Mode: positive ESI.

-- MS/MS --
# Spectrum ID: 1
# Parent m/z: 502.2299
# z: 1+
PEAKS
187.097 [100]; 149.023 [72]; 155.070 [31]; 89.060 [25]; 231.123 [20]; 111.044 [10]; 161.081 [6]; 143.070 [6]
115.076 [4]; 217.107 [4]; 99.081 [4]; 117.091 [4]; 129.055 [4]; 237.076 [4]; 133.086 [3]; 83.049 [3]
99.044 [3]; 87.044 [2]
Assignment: Fragment formulas: 187.097 C9H15O4+, 155.070 C8H11O3+, 149.023 C8H5O3+. Likely formula C23H32O11 ([M+NH4]+, ion C23H36NO11+). RT 7.9 min.

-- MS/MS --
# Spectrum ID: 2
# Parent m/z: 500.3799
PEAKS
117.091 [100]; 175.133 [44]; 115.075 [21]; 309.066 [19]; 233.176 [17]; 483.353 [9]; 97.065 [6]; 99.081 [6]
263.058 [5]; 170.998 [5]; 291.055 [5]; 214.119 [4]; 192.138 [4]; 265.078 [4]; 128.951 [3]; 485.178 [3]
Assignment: Fragments: 233.176 C12H25O4+, 175.133 C9H19O3+, 117.091 C6H13O2+, 115.075 C6H11O2+. [M+NH4]+ of C24H50O9; probably PPG (8), CC(O)COC(C)COC(C)COC(C)COC(C)COC(C)COC(C)COC(C)CO or a near isomer. RT 7.9 min.
Possible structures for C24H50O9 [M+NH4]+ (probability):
  38% PPG (8), CC(O)COC(C)COC(C)COC(C)COC(C)COC(C)COC(C)COC(C)CO
  62% none of these

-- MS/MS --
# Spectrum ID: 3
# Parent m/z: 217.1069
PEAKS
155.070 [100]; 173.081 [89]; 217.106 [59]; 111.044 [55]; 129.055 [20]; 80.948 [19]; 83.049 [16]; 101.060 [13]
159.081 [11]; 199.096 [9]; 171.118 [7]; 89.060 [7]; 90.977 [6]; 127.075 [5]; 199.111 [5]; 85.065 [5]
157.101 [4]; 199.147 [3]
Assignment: [M+H]+ of C10H16O5; a weak lead is Lactone G (AA-DEG), O=C1CCCCC(=O)OCCOCCO1 or something close to it. RT 8.0 min.
Possible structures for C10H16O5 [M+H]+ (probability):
  42% Lactone G (AA-DEG), O=C1CCCCC(=O)OCCOCCO1
  58% none of these

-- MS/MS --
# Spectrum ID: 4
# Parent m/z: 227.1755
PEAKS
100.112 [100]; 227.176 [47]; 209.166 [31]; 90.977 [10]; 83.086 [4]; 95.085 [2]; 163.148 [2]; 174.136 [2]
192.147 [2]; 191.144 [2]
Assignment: Tentatively 1,8-diazacyclotetradecane-2,7-dione, O=C1CCCCC(=O)NCCCCCCN1 (C12H22N2O2, [M+H]+). RT 8.1 min.
Possible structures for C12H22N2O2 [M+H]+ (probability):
  64% 1,8-diazacyclotetradecane-2,7-dione, O=C1CCCCC(=O)NCCCCCCN1
  36% none of these

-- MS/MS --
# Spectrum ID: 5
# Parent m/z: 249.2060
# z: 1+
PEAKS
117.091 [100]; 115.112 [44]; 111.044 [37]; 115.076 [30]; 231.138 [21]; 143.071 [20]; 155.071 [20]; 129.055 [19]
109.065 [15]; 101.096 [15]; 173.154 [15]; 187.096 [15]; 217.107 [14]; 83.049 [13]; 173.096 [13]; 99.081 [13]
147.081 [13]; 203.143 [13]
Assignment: Likely formula C13H28O4 ([M+H]+, ion C13H29O4+). RT 8.1 min.

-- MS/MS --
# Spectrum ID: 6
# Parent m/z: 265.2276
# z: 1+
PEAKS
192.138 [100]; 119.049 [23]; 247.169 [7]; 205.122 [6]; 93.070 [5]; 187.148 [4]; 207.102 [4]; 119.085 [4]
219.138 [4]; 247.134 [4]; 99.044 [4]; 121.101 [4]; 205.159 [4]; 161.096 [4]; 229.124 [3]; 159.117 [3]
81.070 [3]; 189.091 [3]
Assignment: Ion formula probably C16H29N2O+. The call may need more than this one scan. RT 8.2 min.

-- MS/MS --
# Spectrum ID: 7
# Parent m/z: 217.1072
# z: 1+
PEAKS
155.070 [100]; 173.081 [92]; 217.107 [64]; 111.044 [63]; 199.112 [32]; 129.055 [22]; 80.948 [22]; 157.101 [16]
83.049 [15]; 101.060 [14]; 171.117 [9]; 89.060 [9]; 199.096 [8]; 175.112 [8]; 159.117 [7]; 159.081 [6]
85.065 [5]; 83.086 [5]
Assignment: [M+H]+ of C10H16O5; a weak lead is Lactone G (AA-DEG), O=C1CCCCC(=O)OCCOCCO1 or something close to it. RT 8.3 min.
Possible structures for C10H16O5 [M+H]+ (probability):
  41% Lactone G (AA-DEG), O=C1CCCCC(=O)OCCOCCO1
  59% none of these

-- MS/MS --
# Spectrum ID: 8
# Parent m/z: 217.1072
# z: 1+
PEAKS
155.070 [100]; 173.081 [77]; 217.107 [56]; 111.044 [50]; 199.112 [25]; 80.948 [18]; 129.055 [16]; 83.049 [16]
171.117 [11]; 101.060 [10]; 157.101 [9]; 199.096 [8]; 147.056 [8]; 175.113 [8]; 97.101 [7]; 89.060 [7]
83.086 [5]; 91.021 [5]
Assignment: [M+H]+ of C10H16O5; a weak lead is Lactone G (AA-DEG), O=C1CCCCC(=O)OCCOCCO1 or something close to it. RT 8.4 min.
Possible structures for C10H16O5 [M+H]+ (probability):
  41% Lactone G (AA-DEG), O=C1CCCCC(=O)OCCOCCO1
  59% none of these

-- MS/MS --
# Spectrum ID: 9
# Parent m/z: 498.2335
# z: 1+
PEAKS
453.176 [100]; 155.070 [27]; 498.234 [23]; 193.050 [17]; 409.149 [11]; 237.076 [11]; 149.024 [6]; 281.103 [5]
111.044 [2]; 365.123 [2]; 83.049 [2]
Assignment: Ion formula probably C24H36NO10+. This scan alone may not settle the call. RT 8.5 min.

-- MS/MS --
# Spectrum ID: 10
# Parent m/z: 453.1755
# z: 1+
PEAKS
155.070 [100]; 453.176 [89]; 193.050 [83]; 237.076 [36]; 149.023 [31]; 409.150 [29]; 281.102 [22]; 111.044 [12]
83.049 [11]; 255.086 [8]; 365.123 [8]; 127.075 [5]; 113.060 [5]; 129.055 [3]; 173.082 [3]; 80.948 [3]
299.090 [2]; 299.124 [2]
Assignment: Ion formula probably C22H29O10+. Class: Carboxylic acids and derivatives. RT 8.5 min.

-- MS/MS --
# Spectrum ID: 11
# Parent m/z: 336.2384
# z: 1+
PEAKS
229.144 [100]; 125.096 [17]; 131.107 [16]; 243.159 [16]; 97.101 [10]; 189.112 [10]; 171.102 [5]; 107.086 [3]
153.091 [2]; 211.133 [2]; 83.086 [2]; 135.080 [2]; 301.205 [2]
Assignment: Likely formula C16H30O6 ([M+NH4]+, ion C16H34NO6+). Some main peaks are unassigned, so the spectrum may be mixed. RT 8.6 min.

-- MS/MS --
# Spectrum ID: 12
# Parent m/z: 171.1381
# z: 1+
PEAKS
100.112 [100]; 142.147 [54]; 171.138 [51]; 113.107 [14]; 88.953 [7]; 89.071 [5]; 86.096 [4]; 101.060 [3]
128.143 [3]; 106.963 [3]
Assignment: Likely formula C10H18O2 ([M+H]+, ion C10H19O2+). Some main peaks are unassigned, so the spectrum may be mixed. RT 8.7 min.

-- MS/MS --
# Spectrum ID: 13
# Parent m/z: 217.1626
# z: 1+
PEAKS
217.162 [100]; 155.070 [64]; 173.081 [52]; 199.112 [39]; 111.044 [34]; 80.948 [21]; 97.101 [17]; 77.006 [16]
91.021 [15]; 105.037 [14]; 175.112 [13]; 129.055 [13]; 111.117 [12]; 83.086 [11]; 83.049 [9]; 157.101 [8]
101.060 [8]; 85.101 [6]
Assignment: Ion formula probably C12H25OS+. The call may need more than this one scan. RT 8.8 min.

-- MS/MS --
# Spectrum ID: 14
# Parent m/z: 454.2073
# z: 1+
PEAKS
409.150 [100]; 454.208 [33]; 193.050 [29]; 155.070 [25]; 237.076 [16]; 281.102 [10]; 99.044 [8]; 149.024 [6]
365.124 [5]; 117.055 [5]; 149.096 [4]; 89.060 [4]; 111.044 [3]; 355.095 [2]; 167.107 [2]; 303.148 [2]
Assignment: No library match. Formula candidates: C22H32NO9+ (91% of fragment height). If C22H32NO9+: assigned ions: 409.150 C20H25O9+, 193.050 C10H9O4+, 155.070 C8H11O3+. Neutral losses: C2H7N to 409.150. RT 8.8 min.

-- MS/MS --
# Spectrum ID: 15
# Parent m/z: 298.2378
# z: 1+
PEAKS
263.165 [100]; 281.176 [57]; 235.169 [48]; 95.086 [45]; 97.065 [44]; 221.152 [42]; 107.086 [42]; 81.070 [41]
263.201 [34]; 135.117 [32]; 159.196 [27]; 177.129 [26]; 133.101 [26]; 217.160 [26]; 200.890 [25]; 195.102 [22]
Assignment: Ion formula probably C17H32NO3+. This scan alone may not settle the call. RT 8.9 min.

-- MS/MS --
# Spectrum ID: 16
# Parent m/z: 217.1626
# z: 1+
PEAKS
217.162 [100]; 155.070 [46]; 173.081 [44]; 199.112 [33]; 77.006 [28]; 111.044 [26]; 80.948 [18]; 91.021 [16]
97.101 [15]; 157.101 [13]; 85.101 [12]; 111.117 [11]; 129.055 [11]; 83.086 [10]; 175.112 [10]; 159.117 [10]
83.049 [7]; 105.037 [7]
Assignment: Ion formula probably C12H25OS+. The call may need more than this one scan. RT 8.9 min.

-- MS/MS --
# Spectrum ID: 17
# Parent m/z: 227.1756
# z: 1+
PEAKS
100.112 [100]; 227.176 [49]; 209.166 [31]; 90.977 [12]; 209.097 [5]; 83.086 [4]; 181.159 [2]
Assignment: Tentatively 1,8-diazacyclotetradecane-2,7-dione, O=C1CCCCC(=O)NCCCCCCN1 (C12H22N2O2, [M+H]+). RT 9.0 min.
Possible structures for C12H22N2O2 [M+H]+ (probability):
  65% 1,8-diazacyclotetradecane-2,7-dione, O=C1CCCCC(=O)NCCCCCCN1
  35% none of these

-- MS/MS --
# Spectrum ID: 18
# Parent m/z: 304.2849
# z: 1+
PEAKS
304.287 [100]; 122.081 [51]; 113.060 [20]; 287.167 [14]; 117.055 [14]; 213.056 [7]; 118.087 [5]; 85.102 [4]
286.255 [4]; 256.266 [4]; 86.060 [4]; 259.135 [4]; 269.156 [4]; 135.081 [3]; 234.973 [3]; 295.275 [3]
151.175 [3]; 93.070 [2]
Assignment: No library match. Formula candidates: C17H38NO3+ (54% of fragment height). Low-mass fragments fit 122.081 C4H12NO3+, 118.087 C5H12NO2+, 85.102 C6H13+. RT 9.1 min.

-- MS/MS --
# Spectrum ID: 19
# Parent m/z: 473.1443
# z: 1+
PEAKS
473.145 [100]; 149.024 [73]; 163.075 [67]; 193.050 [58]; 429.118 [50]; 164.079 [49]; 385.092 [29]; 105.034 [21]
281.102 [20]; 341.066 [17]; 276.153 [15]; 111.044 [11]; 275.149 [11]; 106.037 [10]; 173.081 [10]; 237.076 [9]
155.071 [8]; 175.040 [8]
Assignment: Peaks explained: 163.075 C10H11O2+, 149.024 C8H5O3+. [M+H]+ of C24H24O10; a weak lead is O=C1OCCOCCOC(=O)c2ccc(cc2)C(=O)OCCOCCOC(=O)c2ccc1cc2 or something close to it. RT 9.3 min.
Possible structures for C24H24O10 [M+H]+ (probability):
  26% O=C1OCCOCCOC(=O)c2ccc(cc2)C(=O)OCCOCCOC(=O)c2ccc1cc2
  6% O=C1OCCOCCOC(=O)c2ccccc2C(=O)OCCOCCOC(=O)c2ccccc21
  68% none of these

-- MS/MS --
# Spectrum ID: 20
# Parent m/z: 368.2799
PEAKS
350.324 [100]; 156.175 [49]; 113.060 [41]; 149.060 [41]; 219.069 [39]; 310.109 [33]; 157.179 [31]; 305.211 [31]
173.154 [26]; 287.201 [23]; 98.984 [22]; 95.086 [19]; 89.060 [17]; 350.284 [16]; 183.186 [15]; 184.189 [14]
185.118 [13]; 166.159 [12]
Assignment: Peaks explained: 156.175 C10H22N+, 149.060 C9H9O2+, 113.060 C6H9O2+. Ion formula probably C21H38NO4+. RT 9.5 min.

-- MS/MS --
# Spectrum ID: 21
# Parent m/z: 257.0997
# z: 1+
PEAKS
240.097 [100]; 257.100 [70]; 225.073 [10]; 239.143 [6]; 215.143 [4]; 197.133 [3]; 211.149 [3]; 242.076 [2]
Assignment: Likely formula C16H16OS ([M+H]+, ion C16H17OS+). RT 9.6 min.
Possible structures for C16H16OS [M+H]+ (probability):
  4% 3-ethyl-8-methyl-6H-benzo[c]thiochromene 5-oxide, CCc1ccc2c(c1)S(=O)Cc1cc(C)ccc1-2
  3% 2,9,9-trimethylthioxanthene 10-oxide, Cc1ccc2c(c1)C(C)(C)c1ccccc1S2=O
  3% CCc1ccc2c(c1)S(=O)c1cc(CC)ccc1-2 (in silico)
  90% none of these

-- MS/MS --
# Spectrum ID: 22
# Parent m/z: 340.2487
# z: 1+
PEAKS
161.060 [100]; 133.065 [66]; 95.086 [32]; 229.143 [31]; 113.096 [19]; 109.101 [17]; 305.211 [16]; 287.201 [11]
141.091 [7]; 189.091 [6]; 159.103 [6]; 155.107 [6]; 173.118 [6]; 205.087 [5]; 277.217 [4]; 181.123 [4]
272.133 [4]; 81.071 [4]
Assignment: Likely formula C19H30O4 ([M+NH4]+, ion C19H34NO4+). RT 9.7 min.

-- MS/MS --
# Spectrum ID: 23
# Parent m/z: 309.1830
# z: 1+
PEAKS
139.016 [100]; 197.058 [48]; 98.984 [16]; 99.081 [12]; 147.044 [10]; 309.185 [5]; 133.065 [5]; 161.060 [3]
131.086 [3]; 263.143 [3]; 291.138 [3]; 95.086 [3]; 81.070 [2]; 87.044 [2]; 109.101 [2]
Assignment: Ion formula probably C14H30O5P+. RT 9.9 min.

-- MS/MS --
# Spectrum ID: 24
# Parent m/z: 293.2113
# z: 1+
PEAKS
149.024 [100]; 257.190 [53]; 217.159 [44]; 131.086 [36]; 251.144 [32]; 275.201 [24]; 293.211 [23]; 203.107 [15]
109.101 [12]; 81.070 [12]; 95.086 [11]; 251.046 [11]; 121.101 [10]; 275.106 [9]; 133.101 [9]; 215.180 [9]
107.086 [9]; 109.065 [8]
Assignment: The ion is C18H29O3+. RT 9.9 min.

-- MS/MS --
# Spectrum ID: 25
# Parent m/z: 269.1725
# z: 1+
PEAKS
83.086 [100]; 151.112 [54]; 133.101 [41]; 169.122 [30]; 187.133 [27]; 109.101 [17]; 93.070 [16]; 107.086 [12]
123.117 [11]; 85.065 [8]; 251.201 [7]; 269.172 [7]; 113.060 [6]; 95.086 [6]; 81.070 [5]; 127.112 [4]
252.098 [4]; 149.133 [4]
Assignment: Ion formula probably C13H26NaO4+. This scan alone may not settle the call. RT 10.0 min.

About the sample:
Source given for the study: environmental samples
MS platform: Q Exactive
Study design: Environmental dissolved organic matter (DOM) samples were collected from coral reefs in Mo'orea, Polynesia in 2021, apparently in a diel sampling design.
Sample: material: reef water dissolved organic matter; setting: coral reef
Data set: Moorea2021 Diel PearlJam Recharge
Tags: Coral reefs, DOM
Repository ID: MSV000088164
